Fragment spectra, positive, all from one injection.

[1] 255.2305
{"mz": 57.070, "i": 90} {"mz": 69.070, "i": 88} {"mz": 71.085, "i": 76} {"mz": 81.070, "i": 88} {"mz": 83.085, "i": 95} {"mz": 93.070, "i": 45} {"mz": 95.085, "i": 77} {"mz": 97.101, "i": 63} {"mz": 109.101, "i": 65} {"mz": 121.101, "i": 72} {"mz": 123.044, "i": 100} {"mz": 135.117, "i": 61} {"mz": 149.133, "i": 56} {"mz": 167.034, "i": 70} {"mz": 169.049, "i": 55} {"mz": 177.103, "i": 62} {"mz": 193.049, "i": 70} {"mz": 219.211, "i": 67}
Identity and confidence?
Small ions: 109.101 C8H13+, 97.101 C7H13+, 95.085 C7H11+, 83.085 C6H11+, 81.070 C6H9+, 71.085 C5H11+, 69.070 C5H9+, 57.070 C4H9+. It comes off at 106 s.

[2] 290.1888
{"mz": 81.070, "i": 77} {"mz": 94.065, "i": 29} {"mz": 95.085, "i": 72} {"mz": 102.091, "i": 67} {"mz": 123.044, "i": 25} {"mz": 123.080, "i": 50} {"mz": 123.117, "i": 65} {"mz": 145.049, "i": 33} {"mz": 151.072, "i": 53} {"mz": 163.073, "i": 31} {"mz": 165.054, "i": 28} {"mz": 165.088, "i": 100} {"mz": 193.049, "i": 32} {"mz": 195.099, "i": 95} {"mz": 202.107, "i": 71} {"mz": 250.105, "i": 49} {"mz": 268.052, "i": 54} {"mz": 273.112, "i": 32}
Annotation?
Small ions: 123.117 C9H15+, 102.091 C5H12NO+, 95.085 C7H11+, 94.065 C6H8N+, 81.070 C6H9+. It comes off at 176 s.

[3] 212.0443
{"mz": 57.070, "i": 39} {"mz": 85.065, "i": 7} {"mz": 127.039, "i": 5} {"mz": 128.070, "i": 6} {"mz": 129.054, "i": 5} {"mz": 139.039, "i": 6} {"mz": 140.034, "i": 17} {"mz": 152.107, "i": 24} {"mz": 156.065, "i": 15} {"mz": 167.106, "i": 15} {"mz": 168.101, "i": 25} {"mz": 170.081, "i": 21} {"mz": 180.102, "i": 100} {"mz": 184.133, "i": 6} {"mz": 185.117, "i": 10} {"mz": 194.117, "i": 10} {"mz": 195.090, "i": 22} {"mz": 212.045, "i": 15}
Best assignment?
The ion is C8H12ClNNaO2+. This ion alone may not settle the call. It comes off at 178 s.

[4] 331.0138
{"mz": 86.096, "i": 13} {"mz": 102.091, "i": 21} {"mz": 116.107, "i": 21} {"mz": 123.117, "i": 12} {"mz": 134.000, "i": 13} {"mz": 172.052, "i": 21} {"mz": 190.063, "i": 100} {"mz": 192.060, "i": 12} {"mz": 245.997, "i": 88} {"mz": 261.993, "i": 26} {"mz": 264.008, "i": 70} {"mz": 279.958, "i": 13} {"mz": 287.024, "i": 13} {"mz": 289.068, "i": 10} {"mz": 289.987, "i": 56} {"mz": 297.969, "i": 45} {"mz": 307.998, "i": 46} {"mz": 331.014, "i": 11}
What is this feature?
Neutral losses: CO2 to 287.024. Small ions: 123.117 C9H15+, 116.107 C6H14NO+, 102.091 C5H12NO+, 86.096 C5H12N+. Formula candidates: C12H12ClN2O5S+ 0.34. It comes off at 180 s.

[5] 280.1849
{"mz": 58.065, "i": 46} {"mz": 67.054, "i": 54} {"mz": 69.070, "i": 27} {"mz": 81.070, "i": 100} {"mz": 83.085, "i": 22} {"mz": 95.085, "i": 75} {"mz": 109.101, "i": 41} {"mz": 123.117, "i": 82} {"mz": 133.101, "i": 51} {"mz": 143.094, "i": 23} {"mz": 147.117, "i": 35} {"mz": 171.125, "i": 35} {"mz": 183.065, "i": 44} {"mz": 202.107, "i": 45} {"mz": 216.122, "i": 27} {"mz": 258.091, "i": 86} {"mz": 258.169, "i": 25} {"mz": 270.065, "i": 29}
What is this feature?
Small ions: 147.117 C11H15+, 133.101 C10H13+, 123.117 C9H15+, 109.101 C8H13+, 95.085 C7H11+, 83.085 C6H11+, 81.070 C6H9+, 69.070 C5H9+, 67.054 C5H7+, 58.065 C3H8N+. It comes off at 191 s.

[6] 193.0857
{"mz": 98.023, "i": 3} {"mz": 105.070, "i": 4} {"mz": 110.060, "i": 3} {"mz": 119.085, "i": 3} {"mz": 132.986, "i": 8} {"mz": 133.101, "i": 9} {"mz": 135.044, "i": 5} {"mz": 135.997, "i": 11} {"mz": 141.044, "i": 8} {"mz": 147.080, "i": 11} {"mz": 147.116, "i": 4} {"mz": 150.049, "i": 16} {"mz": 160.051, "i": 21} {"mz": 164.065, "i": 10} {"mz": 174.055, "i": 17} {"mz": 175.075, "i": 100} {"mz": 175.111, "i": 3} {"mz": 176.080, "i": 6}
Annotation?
Likely formula C11H12O3 ([M+H]+, ion C11H13O3+). A better scan would help confirm this. Estimated probability 0.89. It comes off at 193 s.
Assigned peaks: 175.075 C11H11O2+ | 160.051 C10H8O2+• | 147.080 C10H11O+ | 135.044 C8H7O2+

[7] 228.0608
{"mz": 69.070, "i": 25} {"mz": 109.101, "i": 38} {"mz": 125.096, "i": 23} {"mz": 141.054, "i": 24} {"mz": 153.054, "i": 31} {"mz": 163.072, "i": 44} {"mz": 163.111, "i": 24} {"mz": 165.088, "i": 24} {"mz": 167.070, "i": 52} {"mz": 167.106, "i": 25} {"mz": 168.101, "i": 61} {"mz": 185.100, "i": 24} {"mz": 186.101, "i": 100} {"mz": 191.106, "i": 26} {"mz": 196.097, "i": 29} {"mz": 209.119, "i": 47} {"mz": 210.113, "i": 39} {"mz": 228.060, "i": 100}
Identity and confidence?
Small ions: 153.054 C8H9O3+. It comes off at 199 s.

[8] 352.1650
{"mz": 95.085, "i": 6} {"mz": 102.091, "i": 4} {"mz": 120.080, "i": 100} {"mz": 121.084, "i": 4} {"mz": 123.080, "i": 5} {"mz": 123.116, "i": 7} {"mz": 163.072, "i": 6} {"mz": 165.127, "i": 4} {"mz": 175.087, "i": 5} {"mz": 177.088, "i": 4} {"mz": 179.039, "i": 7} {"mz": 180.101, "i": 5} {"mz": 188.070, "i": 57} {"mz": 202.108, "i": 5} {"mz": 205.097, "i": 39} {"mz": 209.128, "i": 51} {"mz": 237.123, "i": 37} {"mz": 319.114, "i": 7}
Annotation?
[M+H]+ of C20H21N3O3; a weak lead is Trp-Phe, NC(Cc1c[nH]c2ccccc12)C(=O)NC(Cc1ccccc1)C(=O)O or something close to it. Class: Carboxylic acids and derivatives. A better scan would help confirm this. Estimated probability 0.69. It comes off at 202 s.
Structure candidates for C20H21N3O3 [M+H]+, most likely first: 0.69 Trp-Phe, NC(Cc1c[nH]c2ccccc12)C(=O)NC(Cc1ccccc1)C(=O)O | 0.31 something else
Assigned peaks: 237.123 C12H17N2O3+ | 209.128 C11H17N2O2+ | 205.097 C11H13N2O2+ | 188.070 C11H10NO2+ | 180.101 C10H14NO2+ | 123.116 C9H15+ | 123.080 C8H11O+ | 120.080 C8H10N+ | 95.085 C7H11+

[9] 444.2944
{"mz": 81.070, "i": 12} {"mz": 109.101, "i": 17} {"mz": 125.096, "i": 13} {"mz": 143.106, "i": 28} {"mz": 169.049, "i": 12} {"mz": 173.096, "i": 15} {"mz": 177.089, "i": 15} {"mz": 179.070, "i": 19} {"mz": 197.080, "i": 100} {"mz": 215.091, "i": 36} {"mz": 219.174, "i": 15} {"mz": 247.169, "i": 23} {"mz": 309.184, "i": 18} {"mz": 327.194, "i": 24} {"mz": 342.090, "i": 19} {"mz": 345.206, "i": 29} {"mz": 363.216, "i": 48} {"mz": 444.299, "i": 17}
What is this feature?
Tentative composition C23H42NO7+. Estimated probability 0.62. It comes off at 208 s.
Assigned peaks: 444.299 C23H42NO7+ (precursor) | 363.216 C21H31O5+ | 345.206 C21H29O4+ | 219.174 C15H23O+ | 215.091 C10H15O5+ | 197.080 C10H13O4+ | 179.070 C10H11O3+ | 173.096 C12H13O+ | 169.049 C8H9O4+ | 143.106 C8H15O2+ | 125.096 C8H13O+ | 109.101 C8H13+ | 81.070 C6H9+

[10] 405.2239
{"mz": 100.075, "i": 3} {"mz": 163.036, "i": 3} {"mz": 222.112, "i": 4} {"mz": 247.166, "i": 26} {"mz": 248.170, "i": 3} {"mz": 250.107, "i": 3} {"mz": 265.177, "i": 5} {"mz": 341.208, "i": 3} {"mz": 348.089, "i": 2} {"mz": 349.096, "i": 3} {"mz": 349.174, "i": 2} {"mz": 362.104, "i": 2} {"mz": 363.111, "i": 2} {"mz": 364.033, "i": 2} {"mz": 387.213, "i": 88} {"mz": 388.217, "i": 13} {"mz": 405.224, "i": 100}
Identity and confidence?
Likely formula C21H34O6 ([M+Na]+, ion C21H34NaO6+). A better scan would help confirm this. Estimated probability 0.92. It comes off at 213 s.
Assigned peaks: 405.224 C21H34NaO6+ (precursor) | 387.213 C21H32NaO5+ | 265.177 C14H26NaO3+ | 247.166 C14H24NaO2+

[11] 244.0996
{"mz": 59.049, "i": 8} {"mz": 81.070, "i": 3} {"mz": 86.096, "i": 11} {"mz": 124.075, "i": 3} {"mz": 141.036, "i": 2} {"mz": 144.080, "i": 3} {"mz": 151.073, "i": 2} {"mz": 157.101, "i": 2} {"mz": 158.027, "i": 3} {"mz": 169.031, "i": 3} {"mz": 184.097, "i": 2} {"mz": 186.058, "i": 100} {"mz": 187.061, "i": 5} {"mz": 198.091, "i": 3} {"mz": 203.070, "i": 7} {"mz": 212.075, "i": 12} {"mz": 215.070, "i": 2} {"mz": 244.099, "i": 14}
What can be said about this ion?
Formula candidates: C11H18NO3S+ 0.82. If right, neutral C11H17NO3S, [M+H]+. Assuming C11H18NO3S+: fragments: 186.058 C8H12NO2S+, 86.096 C5H12N+, 59.049 C3H7O+. It comes off at 217 s.

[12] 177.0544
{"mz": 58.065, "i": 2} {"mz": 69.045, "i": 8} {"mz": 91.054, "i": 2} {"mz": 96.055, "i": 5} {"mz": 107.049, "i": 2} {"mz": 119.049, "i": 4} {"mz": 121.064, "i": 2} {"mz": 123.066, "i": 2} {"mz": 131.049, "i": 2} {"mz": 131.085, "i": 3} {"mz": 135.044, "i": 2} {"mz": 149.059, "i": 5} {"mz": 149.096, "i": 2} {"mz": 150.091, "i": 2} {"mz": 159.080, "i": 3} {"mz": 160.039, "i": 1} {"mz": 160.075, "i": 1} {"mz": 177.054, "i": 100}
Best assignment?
Tentative composition C10H9O3+. It comes off at 228 s.

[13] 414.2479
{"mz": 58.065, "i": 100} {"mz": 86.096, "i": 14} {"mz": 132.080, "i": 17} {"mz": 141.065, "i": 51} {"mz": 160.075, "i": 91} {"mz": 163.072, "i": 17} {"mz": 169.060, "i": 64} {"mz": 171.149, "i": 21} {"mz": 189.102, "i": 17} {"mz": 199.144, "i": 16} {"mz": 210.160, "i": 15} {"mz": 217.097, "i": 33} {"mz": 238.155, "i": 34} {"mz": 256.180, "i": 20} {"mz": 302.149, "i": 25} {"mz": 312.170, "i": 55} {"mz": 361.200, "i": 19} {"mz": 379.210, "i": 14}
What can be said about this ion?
The ion is C21H36NO7+. A better scan would help confirm this. It comes off at 252 s.

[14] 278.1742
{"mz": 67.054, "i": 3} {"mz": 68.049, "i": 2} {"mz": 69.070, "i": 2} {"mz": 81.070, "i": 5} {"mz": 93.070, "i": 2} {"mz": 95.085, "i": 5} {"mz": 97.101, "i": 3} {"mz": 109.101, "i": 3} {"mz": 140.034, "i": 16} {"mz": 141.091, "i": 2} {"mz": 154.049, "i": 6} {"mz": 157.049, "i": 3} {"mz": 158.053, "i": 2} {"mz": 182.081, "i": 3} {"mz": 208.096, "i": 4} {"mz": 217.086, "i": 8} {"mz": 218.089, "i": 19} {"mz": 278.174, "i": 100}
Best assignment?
Likely formula C16H23NO3 ([M+H]+, ion C16H24NO3+). Estimated probability 0.89. It comes off at 254 s.
Structure candidates for C16H23NO3 [M+H]+, most likely first: 0.10 Cordypyridone B, C=CC1(C)CC(C)CC(C)C1c1c(O)ccn(O)c1=O | 0.07 CC1CC(C)C2c3c(ccn(O)c3=O)OC(C)C2(C)C1 | 0.03 C=CCC1CC(C)CC(C)C1c1c(O)ccn(O)c1=O | 0.80 something else
Assigned peaks: 278.174 C16H24NO3+ (precursor) | 208.096 C11H14NO3+ | 182.081 C9H12NO3+ | 154.049 C7H8NO3+ | 141.091 C8H13O2+ | 140.034 C6H6NO3+ | 109.101 C8H13+ | 97.101 C7H13+ | 95.085 C7H11+ | 93.070 C7H9+ | 81.070 C6H9+ | 69.070 C5H9+ | 68.049 C4H6N+ | 67.054 C5H7+

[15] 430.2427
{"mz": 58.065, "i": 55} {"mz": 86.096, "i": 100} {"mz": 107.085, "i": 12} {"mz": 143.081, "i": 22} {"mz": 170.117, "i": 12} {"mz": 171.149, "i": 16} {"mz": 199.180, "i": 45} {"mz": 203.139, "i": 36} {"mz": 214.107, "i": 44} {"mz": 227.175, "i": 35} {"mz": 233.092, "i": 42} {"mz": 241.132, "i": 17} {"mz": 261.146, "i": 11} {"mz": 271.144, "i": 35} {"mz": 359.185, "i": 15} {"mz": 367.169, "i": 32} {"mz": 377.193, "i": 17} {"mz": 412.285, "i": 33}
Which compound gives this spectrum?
Tentative composition C21H36NO8+. A better scan would help confirm this. It comes off at 254 s.

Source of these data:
Organism: Alternaria
Mass spectrometer: Q Exactive
Extract: ethyl acetate
Time: 3 weeks
Method: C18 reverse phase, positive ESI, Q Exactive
Material: fungal culture extract
Title: Chemical and Genetic Fungal Diversity
